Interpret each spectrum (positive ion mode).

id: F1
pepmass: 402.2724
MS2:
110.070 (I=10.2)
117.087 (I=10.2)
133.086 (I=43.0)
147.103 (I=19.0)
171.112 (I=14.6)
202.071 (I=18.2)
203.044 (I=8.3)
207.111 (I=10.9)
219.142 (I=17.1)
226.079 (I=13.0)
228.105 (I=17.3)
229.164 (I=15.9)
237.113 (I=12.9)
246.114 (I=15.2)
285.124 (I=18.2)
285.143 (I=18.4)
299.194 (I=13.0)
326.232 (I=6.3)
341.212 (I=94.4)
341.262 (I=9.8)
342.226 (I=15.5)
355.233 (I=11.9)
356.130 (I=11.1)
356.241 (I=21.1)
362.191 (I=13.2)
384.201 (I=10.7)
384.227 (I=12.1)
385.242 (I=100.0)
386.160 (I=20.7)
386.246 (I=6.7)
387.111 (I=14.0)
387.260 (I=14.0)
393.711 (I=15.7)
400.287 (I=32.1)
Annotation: Candidate ion formulas, none certain: C21H37N3NaO3+ (score 0.12, explains 57%). tR 2.8 min.

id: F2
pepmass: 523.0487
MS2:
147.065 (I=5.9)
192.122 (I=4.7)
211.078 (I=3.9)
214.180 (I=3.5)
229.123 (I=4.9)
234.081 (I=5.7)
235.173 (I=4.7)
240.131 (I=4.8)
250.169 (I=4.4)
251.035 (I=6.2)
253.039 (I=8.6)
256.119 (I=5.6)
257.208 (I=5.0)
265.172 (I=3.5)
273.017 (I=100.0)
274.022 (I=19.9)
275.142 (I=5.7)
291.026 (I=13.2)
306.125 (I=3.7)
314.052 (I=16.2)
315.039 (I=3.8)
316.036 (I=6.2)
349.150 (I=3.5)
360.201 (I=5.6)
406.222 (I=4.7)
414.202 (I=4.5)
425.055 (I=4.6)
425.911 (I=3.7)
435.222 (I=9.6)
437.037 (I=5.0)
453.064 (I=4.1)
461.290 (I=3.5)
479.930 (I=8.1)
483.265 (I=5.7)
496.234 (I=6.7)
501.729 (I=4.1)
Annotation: Tentatively Bisphenol S, O=S(=O)(c1ccc(O)cc1)c1ccc(O)cc1 (C12H10O4S, [2M+Na]+). Likely class: Benzene and substituted derivatives. Another ion of the same compound would help confirm this. tR 3.2 min.
Annotated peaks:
  m/z 147.065 C6H11O4+
  m/z 253.039 C8H13O7S+
  m/z 425.055 C22H17O5S2+ loss of C2H3NaO3

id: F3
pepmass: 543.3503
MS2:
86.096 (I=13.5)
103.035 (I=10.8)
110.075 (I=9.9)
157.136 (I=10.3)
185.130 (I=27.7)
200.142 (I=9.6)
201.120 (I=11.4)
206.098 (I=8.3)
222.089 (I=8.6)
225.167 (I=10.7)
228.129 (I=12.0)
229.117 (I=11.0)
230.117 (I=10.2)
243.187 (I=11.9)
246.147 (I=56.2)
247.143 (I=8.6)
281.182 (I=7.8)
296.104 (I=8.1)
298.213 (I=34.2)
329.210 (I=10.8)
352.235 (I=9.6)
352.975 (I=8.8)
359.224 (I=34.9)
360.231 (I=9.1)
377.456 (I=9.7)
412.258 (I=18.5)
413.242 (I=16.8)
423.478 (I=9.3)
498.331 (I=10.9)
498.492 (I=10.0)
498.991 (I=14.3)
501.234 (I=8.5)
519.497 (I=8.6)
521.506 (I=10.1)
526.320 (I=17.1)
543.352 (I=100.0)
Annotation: Tentative composition C25H47N6O7+. tR 3.2 min.
Annotated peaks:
  m/z 86.096 C5H12N+
  m/z 200.142 C14H18N+
  m/z 206.098 C15H12N+
  m/z 225.167 C6H21N6O3+
  m/z 228.129 C5H18N5O5+
  m/z 230.117 C14H16NO2+
  m/z 243.187 C16H23N2+
  m/z 247.143 C14H19N2O2+
  m/z 281.182 C10H25N4O5+
  m/z 498.331 C24H44N5O6+ loss of CH3NO
  m/z 526.320 C25H44N5O7+ loss of NH3
  m/z 543.352 precursor

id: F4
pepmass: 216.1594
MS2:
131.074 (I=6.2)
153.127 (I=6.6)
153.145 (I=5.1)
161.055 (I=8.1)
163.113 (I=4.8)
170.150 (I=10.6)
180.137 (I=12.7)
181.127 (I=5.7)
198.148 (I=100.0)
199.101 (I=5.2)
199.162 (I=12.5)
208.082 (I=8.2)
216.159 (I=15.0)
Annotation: Ion C11H22NO3+, likely [M+H]+ of C11H21NO3; structure open. tR 3.4 min.
Annotated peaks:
  m/z 153.127 C10H17O+ loss of CH5NO2
  m/z 163.113 C11H15O+ loss of 2 H2O + NH3
  m/z 180.137 C11H18NO+ loss of 2 H2O
  m/z 198.148 C11H20NO2+ loss of H2O
  m/z 216.159 precursor

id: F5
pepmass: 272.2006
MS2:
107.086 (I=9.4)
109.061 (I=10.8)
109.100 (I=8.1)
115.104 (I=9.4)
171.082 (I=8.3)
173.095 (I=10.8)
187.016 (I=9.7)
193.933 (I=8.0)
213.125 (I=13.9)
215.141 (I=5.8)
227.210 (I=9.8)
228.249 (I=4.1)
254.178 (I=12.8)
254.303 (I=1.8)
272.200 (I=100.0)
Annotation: Losses from the precursor: C3H9N to 213.125. By mass alone: 107.086 C8H11+. tR 3.5 min.

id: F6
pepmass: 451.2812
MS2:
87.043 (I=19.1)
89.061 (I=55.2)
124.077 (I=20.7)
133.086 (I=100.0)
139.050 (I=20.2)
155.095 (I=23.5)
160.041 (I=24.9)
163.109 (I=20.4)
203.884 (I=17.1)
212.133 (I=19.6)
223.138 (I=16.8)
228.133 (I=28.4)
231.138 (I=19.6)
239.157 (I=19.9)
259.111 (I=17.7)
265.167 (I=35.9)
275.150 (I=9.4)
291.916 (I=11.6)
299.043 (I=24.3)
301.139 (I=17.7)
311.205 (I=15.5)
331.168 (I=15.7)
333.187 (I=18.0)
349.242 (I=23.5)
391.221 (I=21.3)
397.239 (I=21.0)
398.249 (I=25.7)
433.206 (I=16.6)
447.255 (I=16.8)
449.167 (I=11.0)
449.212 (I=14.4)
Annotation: By mass alone: 89.061 C4H9O2+, 87.043 C4H7O2+. Candidate ion formulas, none certain: C24H39N2O6+ (score 0.13, explains 86%). tR 3.7 min.

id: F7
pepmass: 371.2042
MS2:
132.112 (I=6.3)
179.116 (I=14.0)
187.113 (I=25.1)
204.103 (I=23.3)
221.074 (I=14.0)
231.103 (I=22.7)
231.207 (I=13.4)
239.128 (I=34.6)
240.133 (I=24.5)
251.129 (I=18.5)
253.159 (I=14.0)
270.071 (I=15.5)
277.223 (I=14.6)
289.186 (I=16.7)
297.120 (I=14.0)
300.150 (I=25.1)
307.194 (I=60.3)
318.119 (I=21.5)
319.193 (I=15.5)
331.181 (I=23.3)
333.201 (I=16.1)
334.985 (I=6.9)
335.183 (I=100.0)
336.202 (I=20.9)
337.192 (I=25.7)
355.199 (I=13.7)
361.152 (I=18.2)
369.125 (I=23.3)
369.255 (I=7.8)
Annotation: Losses from the precursor: 2 H2O to 335.183. By mass alone: 132.112 C5H14N3O+. tR 4.1 min.

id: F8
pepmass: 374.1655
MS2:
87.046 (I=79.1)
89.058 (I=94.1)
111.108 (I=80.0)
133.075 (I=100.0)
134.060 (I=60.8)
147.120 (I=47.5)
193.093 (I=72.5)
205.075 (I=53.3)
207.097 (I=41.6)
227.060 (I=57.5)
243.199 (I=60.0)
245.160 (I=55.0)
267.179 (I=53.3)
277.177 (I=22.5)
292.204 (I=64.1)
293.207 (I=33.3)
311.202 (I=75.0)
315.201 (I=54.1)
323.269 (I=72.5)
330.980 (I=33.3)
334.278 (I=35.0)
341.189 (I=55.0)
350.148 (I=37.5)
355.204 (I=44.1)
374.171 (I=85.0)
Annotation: By mass alone: 89.058 C4H9O2+, 87.046 C4H7O2+. tR 4.3 min.

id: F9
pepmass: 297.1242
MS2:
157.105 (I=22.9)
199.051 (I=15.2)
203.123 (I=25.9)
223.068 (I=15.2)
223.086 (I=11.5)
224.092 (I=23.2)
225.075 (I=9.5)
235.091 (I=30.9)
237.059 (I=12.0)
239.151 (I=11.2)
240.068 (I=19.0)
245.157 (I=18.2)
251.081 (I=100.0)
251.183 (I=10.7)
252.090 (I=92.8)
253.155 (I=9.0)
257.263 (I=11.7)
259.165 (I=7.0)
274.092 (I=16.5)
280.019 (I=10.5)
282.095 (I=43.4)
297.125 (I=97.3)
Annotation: [M+H]+ of C17H16N2O3, probably 1-(Methylamino)-4-(2-hydroxyethylamino)anthraquinone, CNc1ccc(NCCO)c2c1C(=O)c1ccccc1C2=O. tR 4.3 min.

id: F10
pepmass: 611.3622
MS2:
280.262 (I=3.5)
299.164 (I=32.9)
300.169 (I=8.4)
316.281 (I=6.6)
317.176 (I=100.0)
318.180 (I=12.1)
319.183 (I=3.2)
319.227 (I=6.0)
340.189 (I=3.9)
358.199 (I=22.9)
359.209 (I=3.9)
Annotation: Tentative composition C28H60NaO8S2+. tR 4.9 min.

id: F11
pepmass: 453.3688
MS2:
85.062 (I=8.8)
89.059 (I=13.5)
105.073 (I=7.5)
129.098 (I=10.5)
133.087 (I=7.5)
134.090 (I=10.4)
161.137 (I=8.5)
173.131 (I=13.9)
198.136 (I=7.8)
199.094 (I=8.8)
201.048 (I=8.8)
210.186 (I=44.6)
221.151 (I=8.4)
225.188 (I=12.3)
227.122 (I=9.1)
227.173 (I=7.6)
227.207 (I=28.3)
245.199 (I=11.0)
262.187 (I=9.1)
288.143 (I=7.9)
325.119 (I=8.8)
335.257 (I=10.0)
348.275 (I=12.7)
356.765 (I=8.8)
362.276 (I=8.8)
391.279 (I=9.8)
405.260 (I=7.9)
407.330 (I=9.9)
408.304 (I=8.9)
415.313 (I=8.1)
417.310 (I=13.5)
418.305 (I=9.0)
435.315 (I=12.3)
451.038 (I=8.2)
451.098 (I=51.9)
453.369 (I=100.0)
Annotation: Losses from the precursor: C2H6O to 407.330. By mass alone: 89.059 C4H9O2+. tR 5.1 min.

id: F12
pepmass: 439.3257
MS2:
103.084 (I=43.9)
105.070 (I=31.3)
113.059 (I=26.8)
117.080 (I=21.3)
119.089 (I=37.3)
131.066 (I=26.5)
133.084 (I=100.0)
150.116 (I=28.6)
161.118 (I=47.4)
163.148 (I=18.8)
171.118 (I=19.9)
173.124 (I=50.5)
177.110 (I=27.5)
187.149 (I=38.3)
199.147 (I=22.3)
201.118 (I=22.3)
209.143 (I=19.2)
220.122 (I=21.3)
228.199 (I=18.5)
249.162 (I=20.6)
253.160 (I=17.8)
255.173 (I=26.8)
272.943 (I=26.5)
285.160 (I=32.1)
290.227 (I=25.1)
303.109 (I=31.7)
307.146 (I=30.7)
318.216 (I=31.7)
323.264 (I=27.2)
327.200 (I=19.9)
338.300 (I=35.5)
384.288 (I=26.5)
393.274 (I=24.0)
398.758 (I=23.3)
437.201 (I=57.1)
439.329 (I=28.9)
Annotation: Tentative composition C22H47O8+. Another ion of the same compound would help confirm this. Much of the strong signal is not assigned to this ion. tR 5.3 min.

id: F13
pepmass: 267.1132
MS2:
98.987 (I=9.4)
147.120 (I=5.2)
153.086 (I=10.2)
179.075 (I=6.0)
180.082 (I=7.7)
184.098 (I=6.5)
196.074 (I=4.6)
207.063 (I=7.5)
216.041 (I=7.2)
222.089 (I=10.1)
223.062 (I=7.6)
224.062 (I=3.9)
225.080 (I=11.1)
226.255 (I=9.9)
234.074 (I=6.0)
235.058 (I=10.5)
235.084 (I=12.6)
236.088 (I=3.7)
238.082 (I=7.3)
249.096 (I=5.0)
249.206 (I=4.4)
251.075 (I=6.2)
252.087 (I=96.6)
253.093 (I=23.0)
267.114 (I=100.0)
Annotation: Candidate ion formulas, none certain: C16H15N2O2+ (score 0.43, explains 43%). tR 5.3 min.

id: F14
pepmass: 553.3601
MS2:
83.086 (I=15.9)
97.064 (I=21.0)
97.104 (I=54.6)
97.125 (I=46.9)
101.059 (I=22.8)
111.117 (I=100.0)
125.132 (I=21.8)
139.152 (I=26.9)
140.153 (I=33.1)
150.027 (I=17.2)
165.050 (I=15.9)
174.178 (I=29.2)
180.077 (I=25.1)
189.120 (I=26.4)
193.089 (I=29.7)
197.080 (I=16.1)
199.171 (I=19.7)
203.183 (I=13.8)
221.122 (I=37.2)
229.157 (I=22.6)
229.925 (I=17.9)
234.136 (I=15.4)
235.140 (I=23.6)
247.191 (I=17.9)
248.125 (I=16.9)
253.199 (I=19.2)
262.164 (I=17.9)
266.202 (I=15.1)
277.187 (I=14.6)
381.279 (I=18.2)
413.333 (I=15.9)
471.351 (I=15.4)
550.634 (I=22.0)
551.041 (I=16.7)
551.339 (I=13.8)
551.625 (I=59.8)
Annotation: By mass alone: 125.132 C9H17+, 111.117 C8H15+, 83.086 C6H11+. tR 5.5 min.

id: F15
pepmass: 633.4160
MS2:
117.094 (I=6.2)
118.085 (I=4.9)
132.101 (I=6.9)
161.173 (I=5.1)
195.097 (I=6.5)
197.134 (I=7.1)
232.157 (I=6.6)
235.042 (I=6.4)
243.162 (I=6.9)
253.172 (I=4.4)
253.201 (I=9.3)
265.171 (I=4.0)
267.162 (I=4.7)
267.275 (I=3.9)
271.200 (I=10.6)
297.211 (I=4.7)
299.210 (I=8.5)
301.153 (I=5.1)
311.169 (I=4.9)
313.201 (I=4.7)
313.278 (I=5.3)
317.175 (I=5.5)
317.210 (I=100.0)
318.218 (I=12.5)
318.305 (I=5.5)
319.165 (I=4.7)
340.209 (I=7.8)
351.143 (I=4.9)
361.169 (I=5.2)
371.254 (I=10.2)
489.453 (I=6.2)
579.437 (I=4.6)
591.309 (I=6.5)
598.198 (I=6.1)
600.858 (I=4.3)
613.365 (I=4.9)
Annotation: Tentative composition C40H57O6+. Another ion of the same compound would help confirm this. tR 5.6 min.
Annotated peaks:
  m/z 197.134 C15H17+
  m/z 243.162 C13H23O4+
  m/z 267.162 C15H23O4+
  m/z 313.201 C17H29O5+
  m/z 317.175 C19H25O4+
  m/z 317.210 C20H29O3+
  m/z 319.165 C22H23O2+
  m/z 371.254 C24H35O3+

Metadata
Source: Homo sapiens
Mass spectrometer: maXis
Study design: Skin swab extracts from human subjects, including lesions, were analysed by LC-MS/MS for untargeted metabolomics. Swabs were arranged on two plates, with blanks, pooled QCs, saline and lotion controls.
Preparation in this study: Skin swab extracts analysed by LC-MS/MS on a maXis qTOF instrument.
This injection: material: skin swab extract
Study: skin swabs
Accession: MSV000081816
